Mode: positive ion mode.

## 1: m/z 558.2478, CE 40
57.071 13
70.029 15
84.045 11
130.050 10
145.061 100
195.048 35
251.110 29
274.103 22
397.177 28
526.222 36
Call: Losses from the precursor: CH4O to 526.222. By mass alone: 145.061 C5H9N2O3+, 130.050 C5H8NO3+, 84.045 C4H6NO+, 70.029 C3H4NO+, 57.071 C4H9+. Observed at 6.2 min.

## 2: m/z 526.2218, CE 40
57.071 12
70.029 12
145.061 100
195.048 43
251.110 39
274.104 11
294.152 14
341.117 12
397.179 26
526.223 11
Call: Ranked ion formulas (unconfirmed): C24H36N3O8S+ 0.28. Losses from the precursor: C5H7NO3 to 397.179. By mass alone: 145.061 C5H9N2O3+, 70.029 C3H4NO+, 57.071 C4H9+. Observed at 6.2 min.

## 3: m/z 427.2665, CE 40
300.961 1
307.188 1 C16H28NaO4+ (loss of C5H12O3)
377.227 1
395.240 7 C20H36NaO6+ (loss of CH4O)
396.244 1
409.257 1 C21H38NaO6+ (loss of H2O)
427.267 100 precursor
Call: Ion formula probably C21H40NaO7+. Observed at 6.2 min.

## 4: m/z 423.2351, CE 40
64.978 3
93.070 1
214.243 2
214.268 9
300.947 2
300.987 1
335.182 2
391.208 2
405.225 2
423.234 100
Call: Ion formula probably C21H36NaO7+. Observed at 6.2 min.

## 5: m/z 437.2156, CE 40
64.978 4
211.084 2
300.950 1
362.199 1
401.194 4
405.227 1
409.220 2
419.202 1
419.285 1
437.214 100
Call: Losses from the precursor: 2 H2O to 401.194. Observed at 6.2 min.

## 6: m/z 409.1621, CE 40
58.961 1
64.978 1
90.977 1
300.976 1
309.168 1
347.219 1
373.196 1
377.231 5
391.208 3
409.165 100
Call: Ion formula probably C22H26NaO6+. A better scan would help confirm this. The spectrum may be mixed. Observed at 6.2 min.

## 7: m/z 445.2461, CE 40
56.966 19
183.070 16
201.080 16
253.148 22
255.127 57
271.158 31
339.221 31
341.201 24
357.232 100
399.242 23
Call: Ranked ion formulas (unconfirmed): C22H38ClN2O5+ 0.33. Losses from the precursor: CH2O2 to 399.242. Observed at 6.3 min.

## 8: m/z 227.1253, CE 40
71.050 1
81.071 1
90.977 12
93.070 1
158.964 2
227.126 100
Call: Ion formula probably C10H20NaO4+. This ion alone may not settle the call. Observed at 6.3 min.

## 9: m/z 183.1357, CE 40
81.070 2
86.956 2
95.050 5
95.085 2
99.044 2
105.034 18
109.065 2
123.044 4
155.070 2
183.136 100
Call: Not annotated. Observed at 6.3 min.

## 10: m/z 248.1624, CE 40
91.055 7 C7H7+ (loss of C6H16NNaO2)
105.034 35 C7H5O+ (loss of C6H18NNaO)
128.070 4 C6H10NO2+ (loss of C7H13Na)
156.066 7
185.132 4
188.092 4
213.127 6
215.975 12
231.138 11
248.162 100 precursor
Call: Ion formula probably C13H23NNaO2+. This ion alone may not settle the call. Observed at 6.3 min.

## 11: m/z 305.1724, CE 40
69.071 11 C5H9+
81.070 25 C6H9+
93.070 8 C7H9+
95.050 42 C6H7O+
95.086 12 C7H11+
107.086 9 C8H11+ (loss of C8H15NaO4)
109.065 100 C7H9O+ (loss of C9H17NaO3)
109.102 10 C8H13+ (loss of C8H13NaO4)
121.102 8 C9H13+ (loss of C7H13NaO4)
305.174 51 precursor
Call: C16H26NaO4+; most likely C16H26O4 as [M+Na]+. No structure assigned. The spectrum may be mixed. Observed at 6.3 min.

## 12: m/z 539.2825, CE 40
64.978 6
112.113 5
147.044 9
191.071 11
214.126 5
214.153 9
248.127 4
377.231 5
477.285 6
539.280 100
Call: Losses from the precursor: C6H10O5 to 377.231. By mass alone: 112.113 C7H14N+. Observed at 6.3 min.

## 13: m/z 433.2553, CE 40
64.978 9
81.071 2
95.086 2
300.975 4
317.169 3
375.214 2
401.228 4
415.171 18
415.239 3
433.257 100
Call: Ion formula probably C23H38NaO6+. A better scan would help confirm this. The spectrum may be mixed. Observed at 6.3 min.

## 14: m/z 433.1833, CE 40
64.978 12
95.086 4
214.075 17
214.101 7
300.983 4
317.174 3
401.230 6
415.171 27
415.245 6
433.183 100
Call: By mass alone: 95.086 C7H11+. The spectrum may be mixed. Observed at 6.3 min.

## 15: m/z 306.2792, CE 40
67.055 9 C5H7+
69.071 14 C5H9+
81.070 18 C6H9+
93.070 8 C7H9+
95.050 21 C6H7O+
95.086 11 C7H11+
98.060 10 C5H8NO+
109.065 23 C7H9O+ (loss of C13H27N)
110.068 10
306.280 100 precursor
Call: Ion formula C20H36NO+; adduct and structure open. A better scan would help confirm this. The spectrum may be mixed. Observed at 6.3 min.

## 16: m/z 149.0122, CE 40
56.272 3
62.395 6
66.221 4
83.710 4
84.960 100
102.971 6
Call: Probably not a sample metabolite as such: calcium adduct ion, CaC3H9O4+. Observed at 6.3 min.

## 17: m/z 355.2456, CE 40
81.070 1 C6H9+
95.050 1 C6H7O+
107.086 1 C8H11+
109.065 2 C7H9O+
300.976 1
319.217 1
337.228 1
355.245 100 precursor
Call: C18H36NaO5+; most likely C18H36O5 as [M+Na]+. No structure assigned. Likely class: Fatty Acyls. This ion alone may not settle the call. Observed at 6.3 min.

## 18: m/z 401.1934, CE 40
62.982 3
64.978 7
72.081 10
163.037 10 C7H8NaO3+
214.133 14 C13H19NaO+•
243.136 16 C14H20NaO2+ (loss of C7H10O4)
300.963 4
383.179 3
383.325 3
401.188 100
Call: Ion formula probably C21H30NaO6+. This spectrum alone may not be enough to confirm it. The spectrum may be mixed. Observed at 6.3 min.

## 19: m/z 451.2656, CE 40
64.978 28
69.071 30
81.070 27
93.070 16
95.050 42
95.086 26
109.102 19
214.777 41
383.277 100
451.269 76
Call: By mass alone: 109.102 C8H13+, 95.086 C7H11+, 95.050 C6H7O+, 93.070 C7H9+, 81.070 C6H9+, 69.071 C5H9+. The spectrum may be mixed. Observed at 6.3 min.

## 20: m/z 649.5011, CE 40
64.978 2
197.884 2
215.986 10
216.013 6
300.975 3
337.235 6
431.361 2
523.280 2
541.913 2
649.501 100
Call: Ion formula C37H70NaO7+; adduct and structure open. A better scan would help confirm this. Observed at 6.3 min.

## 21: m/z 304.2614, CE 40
69.071 9 C5H9+
79.055 6 C6H7+
81.070 22 C6H9+
95.050 39 C6H7O+
95.086 11 C7H11+
109.065 100 C7H9O+ (loss of C13H25N)
109.102 8 C8H13+ (loss of C12H21NO)
121.101 7 C9H13+ (loss of C11H21NO)
209.190 8 C14H25O+ (loss of C6H9N)
304.263 20 precursor
Call: Ion formula probably C20H34NO+. Observed at 6.3 min.

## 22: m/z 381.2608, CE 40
293.208 1 C16H30NaO3+ (loss of C4H8O2)
300.974 1
321.239 1 C18H34NaO3+ (loss of C2H4O2)
381.261 100 precursor
Call: Ion formula probably C20H38NaO5+. A better scan would help confirm this. Observed at 6.3 min.

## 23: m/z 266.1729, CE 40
55.055 1 C4H7+
62.982 2
69.070 1 C5H9+ (loss of C8H16NNaO3)
81.070 1 C6H9+ (loss of C7H16NNaO3)
93.070 1 C7H9+ (loss of C6H16NNaO3)
95.086 1 C7H11+ (loss of C6H14NNaO3)
107.049 1 C7H7O+ (loss of C6H18NNaO2)
206.162 1
248.173 1
266.173 100 precursor
Call: C13H25NNaO3+; most likely C13H25NO3 as [M+Na]+. No structure assigned. Likely class: Fatty Acyls. This ion alone may not settle the call. Observed at 6.3 min.

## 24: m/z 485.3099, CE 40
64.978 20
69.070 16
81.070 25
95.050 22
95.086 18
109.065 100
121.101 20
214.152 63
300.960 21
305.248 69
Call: Losses from the precursor: C6H12O6 to 305.248. By mass alone: 121.101 C9H13+, 109.065 C7H9O+, 95.086 C7H11+, 95.050 C6H7O+, 81.070 C6H9+, 69.070 C5H9+. Observed at 6.3 min.

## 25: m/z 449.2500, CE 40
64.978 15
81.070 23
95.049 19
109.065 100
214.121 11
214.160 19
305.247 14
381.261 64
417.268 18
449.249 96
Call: By mass alone: 109.065 C7H9O+, 95.049 C6H7O+, 81.070 C6H9+. Observed at 6.3 min.

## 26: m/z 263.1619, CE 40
67.055 5 C5H7+ (loss of C9H17NaO3)
81.071 8 C6H9+ (loss of C8H15NaO3)
84.960 12
95.086 8 C7H11+ (loss of C7H13NaO3)
100.076 8
109.101 6 C8H13+ (loss of C6H11NaO3)
119.085 5 C9H11+ (loss of C5H13NaO3)
214.020 13
216.950 5
263.163 100 precursor
Call: Ion formula probably C14H24NaO3+. The spectrum may be mixed. Observed at 6.3 min.

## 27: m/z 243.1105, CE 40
62.982 5
81.071 4 C6H9+ (loss of C6H7N2NaO2)
95.086 5 C7H11+ (loss of C5H5N2NaO2)
105.070 4 C8H9+ (loss of C4H7N2NaO2)
159.118 4 C12H15+ (loss of HN2NaO2)
214.967 15
226.182 4
229.075 4
229.182 4
243.112 100 precursor
Call: Ion formula C12H16N2NaO2+; adduct and structure open. This ion alone may not settle the call. Observed at 6.3 min.

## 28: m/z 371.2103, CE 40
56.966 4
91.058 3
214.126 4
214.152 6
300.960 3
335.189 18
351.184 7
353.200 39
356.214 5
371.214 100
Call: Probably not a sample metabolite as such: calcium adduct ion, CaC18H35O5+. Observed at 6.3 min.

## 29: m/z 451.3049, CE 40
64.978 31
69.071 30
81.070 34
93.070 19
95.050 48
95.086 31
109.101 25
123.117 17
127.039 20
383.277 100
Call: By mass alone: 123.117 C9H15+, 109.101 C8H13+, 95.086 C7H11+, 95.050 C6H7O+, 93.070 C7H9+, 81.070 C6H9+, 69.071 C5H9+. The spectrum may be mixed. Observed at 6.3 min.

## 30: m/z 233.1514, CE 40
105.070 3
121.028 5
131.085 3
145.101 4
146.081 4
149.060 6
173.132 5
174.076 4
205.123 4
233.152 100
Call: By mass alone: 131.085 C10H11+. Observed at 6.3 min.

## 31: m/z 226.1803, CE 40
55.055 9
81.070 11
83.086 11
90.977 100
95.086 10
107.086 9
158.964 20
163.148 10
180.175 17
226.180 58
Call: Ion formula probably C13H24NO2+. Much of the strong signal is not assigned to this ion. Observed at 6.3 min.

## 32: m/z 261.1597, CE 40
81.071 3 C6H9+ (loss of C9H12N2O2)
93.070 5 C7H9+ (loss of C8H12N2O2)
95.086 4 C7H11+ (loss of C8H10N2O2)
98.097 49 C6H12N+ (loss of C9H9NO2)
107.086 4 C8H11+ (loss of C7H10N2O2)
114.092 7 C6H12NO+ (loss of C9H9NO)
121.101 4 C9H13+ (loss of C6H8N2O2)
135.117 3 C10H15+ (loss of C5H6N2O2)
215.908 7
261.162 100 precursor
Call: C15H21N2O2+; most likely C15H20N2O2 as [M+H]+. No structure assigned. The spectrum may be mixed. Observed at 6.3 min.

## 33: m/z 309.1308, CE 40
69.070 6 C5H9+
79.055 5 C6H7+
81.070 18 C6H9+
95.086 10 C7H11+
107.085 5 C8H11+
109.065 11 C7H9O+
277.141 5
291.196 13
295.063 5
309.131 100 precursor
Call: Ion formula probably C14H22NaO6+. The spectrum may be mixed. Observed at 6.3 min.

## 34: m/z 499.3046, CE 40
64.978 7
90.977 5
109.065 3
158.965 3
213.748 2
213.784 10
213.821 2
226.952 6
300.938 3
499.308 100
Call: By mass alone: 109.065 C7H9O+. Observed at 6.3 min.

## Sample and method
Source: Triticum aestivum
MS platform: Thermo Q Exactive HF-X Orbitrap
This injection: extract: 80% methanol; material: grain; method: positive polarity, C18; strain: Zhengmai 7698; sample source: wheat grains; cultivar: ZM7698
Title: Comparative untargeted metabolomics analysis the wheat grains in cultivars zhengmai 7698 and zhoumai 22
